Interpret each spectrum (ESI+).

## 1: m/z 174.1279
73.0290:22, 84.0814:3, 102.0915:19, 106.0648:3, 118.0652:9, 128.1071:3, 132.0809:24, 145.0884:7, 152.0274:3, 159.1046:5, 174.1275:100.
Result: Likely 2,2,4-Trimethyl-1,2-dihydroquinoline, CC1=CC(C)(C)Nc2ccccc21 (C12H15N, [M+H]+). Elutes at 693 s.
Chance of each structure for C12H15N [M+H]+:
  2,2,4-Trimethyl-1,2-dihydroquinoline, CC1=CC(C)(C)Nc2ccccc21 (0.75)
  other (0.25)
Fragment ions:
  174.1275 C12H16N+ (precursor)
  159.1046 C11H13N+•
  145.0884 C10H11N+•
  132.0809 C9H10N+ (loss of C3H6)
  118.0652 C8H8N+ (loss of C4H8)
  106.0648 C7H8N+ (loss of C5H8)
  84.0814 C5H10N+ (loss of C7H6)

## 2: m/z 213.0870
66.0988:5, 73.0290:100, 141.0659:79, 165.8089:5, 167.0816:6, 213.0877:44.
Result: C9H13N2O4+; most likely C9H12N2O4 as [M+H]+. No structure assigned. Elutes at 697 s.
Chance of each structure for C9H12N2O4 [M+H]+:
  3-[3-(2-carboxyethyl)imidazol-3-ium-1-yl]propanoic acid, O=C([O-])CC[n+]1ccn(CCC(=O)O)c1 (0.15)
  other (0.85)
Fragment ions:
  213.0877 C9H13N2O4+ (precursor)
  167.0816 C8H11N2O2+ (loss of CH2O2)
  141.0659 C6H9N2O2+ (loss of C3H4O2)
  73.0290 C3H5O2+ (loss of C6H8N2O2)

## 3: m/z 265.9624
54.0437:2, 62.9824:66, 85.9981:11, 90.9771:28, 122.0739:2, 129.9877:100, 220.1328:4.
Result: Likely inorganic or metal-containing ion. Elutes at 698 s.

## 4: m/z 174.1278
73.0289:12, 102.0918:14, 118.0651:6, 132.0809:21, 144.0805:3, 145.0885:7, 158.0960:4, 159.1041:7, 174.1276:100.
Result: Likely 2,2,4-Trimethyl-1,2-dihydroquinoline, CC1=CC(C)(C)Nc2ccccc21 (C12H15N, [M+H]+). Elutes at 704 s.
Chance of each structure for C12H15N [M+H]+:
  2,2,4-Trimethyl-1,2-dihydroquinoline, CC1=CC(C)(C)Nc2ccccc21 (0.76)
  other (0.24)
Fragment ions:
  174.1276 C12H16N+ (precursor)
  159.1041 C11H13N+•
  158.0960 C11H12N+ (loss of CH4)
  145.0885 C10H11N+•
  144.0805 C10H10N+ (loss of C2H6)
  132.0809 C9H10N+ (loss of C3H6)
  118.0651 C8H8N+ (loss of C4H8)

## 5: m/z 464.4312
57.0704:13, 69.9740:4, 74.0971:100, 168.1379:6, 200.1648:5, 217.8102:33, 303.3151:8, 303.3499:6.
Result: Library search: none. No formula scored well. Small ions: 74.0971 C4H12N+, 57.0704 C4H9+. Elutes at 703 s.

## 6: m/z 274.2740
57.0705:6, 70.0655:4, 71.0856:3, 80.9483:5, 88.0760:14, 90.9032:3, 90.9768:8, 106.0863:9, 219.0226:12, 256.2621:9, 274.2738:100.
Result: [M+H]+ of C16H35NO2; a weak lead is Lauryldiethanolamine, CCCCCCCCCCCCN(CCO)CCO or something close to it. Elutes at 697 s.

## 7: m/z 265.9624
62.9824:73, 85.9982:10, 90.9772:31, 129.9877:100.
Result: Likely inorganic or metal-containing ion. Elutes at 704 s.

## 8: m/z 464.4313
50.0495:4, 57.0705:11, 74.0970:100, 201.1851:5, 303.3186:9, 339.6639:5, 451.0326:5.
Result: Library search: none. No formula scored well. Small ions: 74.0970 C4H12N+, 57.0705 C4H9+. Elutes at 693 s.

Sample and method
Source given for the study: environmental samples
MS platform: Q Exactive
Preparation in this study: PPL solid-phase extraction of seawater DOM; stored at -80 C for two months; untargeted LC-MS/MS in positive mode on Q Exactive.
Setting: CTD cast seawater
Method: LC-MS/MS positive mode, Q Exactive
Material: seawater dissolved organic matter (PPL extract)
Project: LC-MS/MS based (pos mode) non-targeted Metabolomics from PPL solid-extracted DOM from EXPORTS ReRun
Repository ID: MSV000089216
